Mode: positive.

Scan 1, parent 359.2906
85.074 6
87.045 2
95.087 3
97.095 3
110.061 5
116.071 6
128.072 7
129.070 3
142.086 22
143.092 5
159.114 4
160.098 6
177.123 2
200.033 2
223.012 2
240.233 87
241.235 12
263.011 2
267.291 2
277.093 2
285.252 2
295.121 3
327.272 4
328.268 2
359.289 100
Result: Tentative formulas, best first: C19H39N2O4+ 0.40. Low-mass fragments fit 116.071 C5H10NO2+, 110.061 C6H8NO+. Elutes at 3.9 min.

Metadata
Source given for the study: Homo sapiens
Mass spectrometer: maXis
Study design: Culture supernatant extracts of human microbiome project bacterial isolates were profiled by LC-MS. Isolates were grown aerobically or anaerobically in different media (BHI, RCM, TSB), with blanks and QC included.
Material: culture supernatant
Setting: anaerobic
Method: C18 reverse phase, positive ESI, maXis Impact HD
Strain: Peptoniphilus lacrimalis DNF00528
Medium: tryptic soy broth
Extract: SPE, 100% methanol elution
Study: HMP cultures full set
Repository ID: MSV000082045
